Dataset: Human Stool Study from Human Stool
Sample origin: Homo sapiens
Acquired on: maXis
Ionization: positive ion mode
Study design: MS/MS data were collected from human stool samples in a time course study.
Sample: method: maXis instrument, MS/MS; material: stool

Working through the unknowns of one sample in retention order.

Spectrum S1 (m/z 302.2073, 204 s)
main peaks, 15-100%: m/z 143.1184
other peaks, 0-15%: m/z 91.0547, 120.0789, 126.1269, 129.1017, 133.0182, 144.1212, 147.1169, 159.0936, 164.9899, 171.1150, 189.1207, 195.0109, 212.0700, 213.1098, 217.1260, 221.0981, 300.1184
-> Fragments with one fitting formula: 91.0547 C7H7+. Ranked ion formulas (unconfirmed): C14H28N3O4+ (score 0.12, explains 41%).

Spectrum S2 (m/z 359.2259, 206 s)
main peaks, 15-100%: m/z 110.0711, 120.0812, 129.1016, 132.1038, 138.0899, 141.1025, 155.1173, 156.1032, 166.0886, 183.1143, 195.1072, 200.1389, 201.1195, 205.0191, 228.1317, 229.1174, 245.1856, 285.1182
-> Fragments with one fitting formula: 156.1032 C8H14NO2+, 120.0812 C8H10N+, 110.0711 C5H8N3+. Commonly read as 120.0812 (phenylalanine immonium), 110.0711 (histidine immonium), though other structures fit.

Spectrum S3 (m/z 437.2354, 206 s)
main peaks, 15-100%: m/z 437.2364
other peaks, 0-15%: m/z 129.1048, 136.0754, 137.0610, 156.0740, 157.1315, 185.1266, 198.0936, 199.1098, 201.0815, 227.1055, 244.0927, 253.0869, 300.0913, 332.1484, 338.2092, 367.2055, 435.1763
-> Composition C18H38NaO10+; not identified further. Another ion of the same compound would help confirm this.

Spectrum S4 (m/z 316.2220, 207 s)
main peaks, 15-100%: m/z 132.1026 [C6H14NO2+], 149.0604 [C9H9O2+], 157.1336 [C8H17N2O+], 158.1367
other peaks, 0-15%: m/z 129.1031 [C6H13N2O+], 144.0807 [C10H10N+], 156.0798, 162.1305, 171.0906, 185.1263, 186.1229 [C8H16N3O2+], 188.0738, 215.1392 [C10H19N2O3+], 227.0866, 245.1864 [C12H25N2O3+ loss of C3H5NO], 272.1620 [C12H22N3O4+ loss of C3H8], 274.1561, 314.1472
-> Ion C15H30N3O4+, likely [M+H]+ of C15H29N3O4; structure open.
Chance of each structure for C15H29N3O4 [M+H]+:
  Ala-Leu-Leu, CC(C)CC(NC(=O)C(CC(C)C)NC(=O)C(C)N)C(=O)O, p=20%
  Ala-Leu-Ile, CCC(C)C(NC(=O)C(CC(C)C)NC(=O)C(C)N)C(=O)O, p=11%
  Ala-Ile-Ile, CCC(C)C(NC(=O)C(NC(=O)C(C)N)C(C)CC)C(=O)O, p=11%
  Ala-Ile-Leu, CCC(C)C(NC(=O)C(C)N)C(=O)NC(CC(C)C)C(=O)O, p=7%
  not listed, p=51%

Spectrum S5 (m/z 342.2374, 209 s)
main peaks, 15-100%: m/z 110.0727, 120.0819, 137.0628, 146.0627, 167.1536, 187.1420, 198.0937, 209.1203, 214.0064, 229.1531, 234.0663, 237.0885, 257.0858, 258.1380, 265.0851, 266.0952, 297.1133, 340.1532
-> Ion formula probably C17H32N3O4+. This scan alone may not settle the call. Some main peaks are unassigned, so the spectrum may be mixed.

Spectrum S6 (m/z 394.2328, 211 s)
main peaks, 15-100%: m/z 128.1087, 136.0762 [C8H10NO+], 235.1436 [C13H19N2O2+]
other peaks, 0-15%: m/z 110.0718 [C5H8N3+], 114.0913 [C6H12NO+], 119.0491 [C8H7O+], 120.0821 [C8H10N+], 137.0785, 160.0955, 169.1348 [C9H17N2O+], 180.1009, 187.1055, 216.1261, 244.1009, 249.1610 [C14H21N2O2+], 295.1678 [C15H23N2O4+ loss of C5H9NO], 310.1848, 327.1553
-> [M+H]+ of C20H31N3O5; a weak lead is Leu-Tyr-Val, CC(C)CC(N)C(=O)NC(Cc1ccc(O)cc1)C(=O)NC(C(=O)O)C(C)C or something close to it.
Chance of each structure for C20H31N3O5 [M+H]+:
  Tyr-Leu-Val, CC(C)CC(NC(=O)C(N)Cc1ccc(O)cc1)C(=O)NC(C(=O)O)C(C)C, p=6%
  Tyr-Val-Leu, CC(C)CC(NC(=O)C(NC(=O)C(N)Cc1ccc(O)cc1)C(C)C)C(=O)O, p=6%
  Val-Tyr-Leu, CC(C)CC(NC(=O)C(Cc1ccc(O)cc1)NC(=O)C(N)C(C)C)C(=O)O, p=5%
  Val-Tyr-Ile, CCC(C)C(NC(=O)C(Cc1ccc(O)cc1)NC(=O)C(N)C(C)C)C(=O)O, p=4%
  Leu-Tyr-Val, CC(C)CC(N)C(=O)NC(Cc1ccc(O)cc1)C(=O)NC(C(=O)O)C(C)C, p=4%
  not listed, p=75%

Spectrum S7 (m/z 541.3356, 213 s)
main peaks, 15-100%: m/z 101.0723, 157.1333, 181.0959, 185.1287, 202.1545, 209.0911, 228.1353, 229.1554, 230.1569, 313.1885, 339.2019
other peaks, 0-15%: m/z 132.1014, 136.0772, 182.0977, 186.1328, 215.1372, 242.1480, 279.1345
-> Fragments with one fitting formula: 136.0772 C8H10NO+, 101.0723 C4H9N2O+.

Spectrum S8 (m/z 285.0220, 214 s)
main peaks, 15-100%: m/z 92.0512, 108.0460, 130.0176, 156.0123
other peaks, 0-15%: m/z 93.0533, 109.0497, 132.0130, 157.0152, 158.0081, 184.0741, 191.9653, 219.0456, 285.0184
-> Likely Sulfachloropyridazine, Nc1ccc(S(=O)(=O)Nc2ccc(Cl)nn2)cc1 (C10H9ClN4O2S, [M+H]+).

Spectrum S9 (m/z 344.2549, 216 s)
main peaks, 15-100%: m/z 96.0486, 136.0742, 142.1225 [C8H16NO+], 185.1647 [C10H21N2O+], 187.1427, 199.1821 [C11H23N2O+], 215.1399 [C10H19N2O3+], 229.1551 [C11H21N2O3+], 230.1582, 233.1502 [C10H21N2O4+], 265.0850, 296.1454, 297.1088
other peaks, 0-15%: m/z 120.0852, 132.1019 [C6H14NO2+], 157.0649 [C11H9O+], 186.1660, 237.0905
-> Ion C17H34N3O4+, likely [M+H]+ of C17H33N3O4; structure open. This scan alone may not settle the call.
Chance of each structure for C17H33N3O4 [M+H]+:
  Val-Ile-Ile, CCC(C)C(NC(=O)C(NC(=O)C(N)C(C)C)C(C)CC)C(=O)O, p=23%
  Val-Leu-Ile, CCC(C)C(NC(=O)C(CC(C)C)NC(=O)C(N)C(C)C)C(=O)O, p=12%
  Val-Ile-Leu, CCC(C)C(NC(=O)C(N)C(C)C)C(=O)NC(CC(C)C)C(=O)O, p=5%
  Val-Leu-Leu, CC(C)CC(NC(=O)C(CC(C)C)NC(=O)C(N)C(C)C)C(=O)O, p=3%
  not listed, p=57%

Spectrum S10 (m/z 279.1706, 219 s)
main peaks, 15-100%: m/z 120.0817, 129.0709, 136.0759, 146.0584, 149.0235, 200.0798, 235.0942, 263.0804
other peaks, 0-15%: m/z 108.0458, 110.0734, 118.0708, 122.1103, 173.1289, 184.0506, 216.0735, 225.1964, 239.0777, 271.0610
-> Ion C15H23N2O3+, likely [M+H]+ of C15H22N2O3; structure open. Some main peaks are unassigned, so the spectrum may be mixed.

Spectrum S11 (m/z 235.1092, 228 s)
main peaks, 15-100%: m/z 116.0518, 118.0671, 120.0821 [C8H10N+], 145.0778, 146.0824 [C6H12NO3+ loss of C6H3N], 147.0938, 161.1073 [C10H13N2+ loss of C2H2O3], 173.0721 [C10H9N2O+ loss of C2H6O2], 174.0784 [C10H10N2O+•], 189.1062, 191.0826 [C10H11N2O2+ loss of C2H4O], 192.0830, 217.0990 [C12H13N2O2+ loss of H2O], 218.0977
other peaks, 0-15%: m/z 148.0953, 160.0989 [C10H12N2+•], 170.9186, 235.1110 [C12H15N2O3+ precursor]
-> Ion formula probably C12H15N2O3+.

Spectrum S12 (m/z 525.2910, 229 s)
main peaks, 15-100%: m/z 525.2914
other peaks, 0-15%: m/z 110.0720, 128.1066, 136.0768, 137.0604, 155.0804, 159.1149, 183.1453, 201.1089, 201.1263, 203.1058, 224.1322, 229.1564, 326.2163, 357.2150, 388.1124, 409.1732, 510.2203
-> Ion formula probably C22H46NaO12+. Another ion of the same compound would help confirm this.

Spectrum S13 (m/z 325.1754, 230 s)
main peaks, 15-100%: m/z 126.0936, 136.0770 [C8H10NO+], 137.0596 [C8H9O2+], 164.0721 [C9H10NO2+], 165.0575 [C12H7N+•], 165.0771, 182.0826 [C9H12NO3+]
other peaks, 0-15%: m/z 120.0813 [C8H10N+], 124.0801, 137.0782, 163.0819, 184.0647, 185.0969 [C13H13O+], 195.1125 [C10H15N2O2+], 213.1302, 233.1662 [C14H21N2O+ loss of C2H4O4], 262.1442 [C15H20NO3+ loss of CH5NO2], 272.1438
-> Ion formula probably C16H25N2O5+. The call may need more than this one scan.

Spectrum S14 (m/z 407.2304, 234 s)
main peaks, 15-100%: m/z 120.0828, 129.0673 [C5H9N2O2+], 129.1017 [C6H13N2O+], 159.0924 [C10H11N2+], 166.0858 [C9H12NO2+], 169.1382, 186.0887 [C7H12N3O3+], 196.1434, 197.1281 [C10H17N2O2+], 204.1006, 214.1552 [C10H20N3O2+], 215.1460, 230.1283 [C13H16N3O+], 233.0839, 242.1460, 279.1698 [C15H23N2O3+], 329.2091 [C16H29N2O5+ loss of C4H2N2], 349.2148 [C19H29N2O4+ loss of CH2N2O]
-> Ion formula probably C20H31N4O5+. This scan alone may not settle the call.

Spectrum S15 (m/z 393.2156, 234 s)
main peaks, 15-100%: m/z 120.0822 [C8H10N+], 130.0652 [C9H8N+], 143.1175 [C7H15N2O+], 158.0604 [C10H8NO+], 172.0757 [C11H10NO+], 175.0882 [C10H11N2O+], 189.1060, 197.0777, 200.0701 [C12H10NO2+], 217.0980 [C12H13N2O2+], 229.1539 [C11H21N2O3+], 231.1088 [C8H15N4O4+], 234.1238 [C12H16N3O2+], 359.1592
other peaks, 0-15%: m/z 165.0574 [C12H7N+•], 197.1307, 212.0930 [C10H14NO4+], 242.1246
-> Ion formula probably C19H29N4O5+. This scan alone may not settle the call.

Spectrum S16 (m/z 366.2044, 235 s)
main peaks, 15-100%: m/z 120.0817 [C8H10N+], 144.0824, 162.0934, 207.1136 [C11H15N2O2+]
other peaks, 0-15%: m/z 128.1079 [C7H14NO+], 134.0576, 145.0861, 146.1016, 157.1305, 173.1292 [C8H17N2O2+], 175.0440, 185.1036, 208.1180, 253.1653, 255.1642, 263.1507, 323.1898, 364.1304
-> Ion C18H28N3O5+, likely [M+H]+ of C18H27N3O5; structure open. Class: Polypeptides.
Chance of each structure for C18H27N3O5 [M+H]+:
  Ser-Phe-Leu, CC(C)CC(NC(=O)C(Cc1ccccc1)NC(=O)C(N)CO)C(=O)O, p=23%
  Ser-Phe-Ile, CCC(C)C(NC(=O)C(Cc1ccccc1)NC(=O)C(N)CO)C(=O)O, p=15%
  not listed, p=62%

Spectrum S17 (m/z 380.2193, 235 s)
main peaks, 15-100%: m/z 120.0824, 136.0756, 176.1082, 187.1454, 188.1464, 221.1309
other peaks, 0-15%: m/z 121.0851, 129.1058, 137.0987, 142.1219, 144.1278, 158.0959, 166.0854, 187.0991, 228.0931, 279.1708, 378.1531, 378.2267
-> Ion formula probably C19H30N3O5+. This scan alone may not settle the call.

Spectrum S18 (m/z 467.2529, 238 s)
main peaks, 15-100%: m/z 120.0849, 166.0883, 173.1296 [C8H17N2O2+], 174.1328, 201.1244 [C9H17N2O3+], 267.1357 [C13H19N2O4+]
other peaks, 0-15%: m/z 129.1062, 136.0769 [C8H10NO+], 187.1045, 187.1457 [C9H19N2O2+], 202.1271, 268.1432, 271.1764 [C12H23N4O3+], 279.1696 [C15H23N2O3+], 284.1684, 371.1725 [C19H23N4O4+ loss of C3H12O3], 446.3349, 465.2101
-> Ion C22H35N4O7+, likely [M+H]+ of C22H34N4O7; structure open. Class: Polypeptides. This scan alone may not settle the call.

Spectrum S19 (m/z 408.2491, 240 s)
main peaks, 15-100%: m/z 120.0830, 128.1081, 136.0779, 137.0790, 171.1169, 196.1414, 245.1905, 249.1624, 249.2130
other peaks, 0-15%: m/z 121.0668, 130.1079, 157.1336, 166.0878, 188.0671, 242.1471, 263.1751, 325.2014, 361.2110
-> Ion formula probably C21H34N3O5+.

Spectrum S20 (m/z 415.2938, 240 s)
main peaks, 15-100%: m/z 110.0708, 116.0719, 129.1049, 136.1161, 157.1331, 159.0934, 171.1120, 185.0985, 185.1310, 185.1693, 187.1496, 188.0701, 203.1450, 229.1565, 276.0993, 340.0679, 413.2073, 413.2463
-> Fragments with one fitting formula: 116.0719 C5H10NO2+.

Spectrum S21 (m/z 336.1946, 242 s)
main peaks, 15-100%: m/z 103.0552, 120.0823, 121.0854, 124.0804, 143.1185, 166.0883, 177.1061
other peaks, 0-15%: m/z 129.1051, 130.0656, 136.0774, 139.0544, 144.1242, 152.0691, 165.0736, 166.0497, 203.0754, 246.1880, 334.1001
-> Ion formula probably C17H26N3O4+. This scan alone may not settle the call. Some main peaks are unassigned, so the spectrum may be mixed.

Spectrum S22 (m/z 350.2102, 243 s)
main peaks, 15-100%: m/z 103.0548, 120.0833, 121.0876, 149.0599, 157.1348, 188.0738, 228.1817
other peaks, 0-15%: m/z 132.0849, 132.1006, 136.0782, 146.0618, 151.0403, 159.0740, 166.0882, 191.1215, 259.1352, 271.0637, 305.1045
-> Ion formula probably C18H28N3O4+. This scan alone may not settle the call. Some main peaks are unassigned, so the spectrum may be mixed.

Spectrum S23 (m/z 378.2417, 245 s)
main peaks, 15-100%: m/z 120.0822 [C8H10N+], 172.1176, 185.1649 [C10H21N2O+], 217.1374, 233.1666 [C14H21N2O+]
other peaks, 0-15%: m/z 103.0568, 104.0577, 121.0876, 122.1002, 132.1042, 170.0612 [C11H8NO+], 176.1057, 187.1484 [C14H19+], 229.1600 [C16H21O+], 235.1128 [C17H15O+], 263.1617, 359.1494, 376.2255
-> Ion formula probably C20H32N3O4+. This scan alone may not settle the call.
Chance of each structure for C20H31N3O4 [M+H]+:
  Ile-Val-Phe, CCC(C)C(N)C(=O)NC(C(=O)NC(Cc1ccccc1)C(=O)O)C(C)C, p=12%
  Val-Ile-Phe, CCC(C)C(NC(=O)C(N)C(C)C)C(=O)NC(Cc1ccccc1)C(=O)O, p=11%
  Val-Leu-Phe, CC(C)CC(NC(=O)C(N)C(C)C)C(=O)NC(Cc1ccccc1)C(=O)O, p=9%
  not listed, p=68%

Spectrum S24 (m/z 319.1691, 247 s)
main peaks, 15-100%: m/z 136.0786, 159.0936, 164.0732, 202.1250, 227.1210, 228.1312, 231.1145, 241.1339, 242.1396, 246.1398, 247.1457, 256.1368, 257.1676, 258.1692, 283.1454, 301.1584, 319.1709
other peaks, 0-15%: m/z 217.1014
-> Neutral losses: H2O to 301.1584.

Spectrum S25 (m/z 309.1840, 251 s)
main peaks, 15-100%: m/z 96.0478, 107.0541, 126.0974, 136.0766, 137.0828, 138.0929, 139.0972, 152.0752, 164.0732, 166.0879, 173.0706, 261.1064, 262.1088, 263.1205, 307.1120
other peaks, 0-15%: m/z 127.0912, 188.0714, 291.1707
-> Fragments with one fitting formula: 166.0879 C9H12NO2+, 136.0766 C8H10NO+. Commonly read as 136.0766 (tyrosine immonium), though other structures fit.
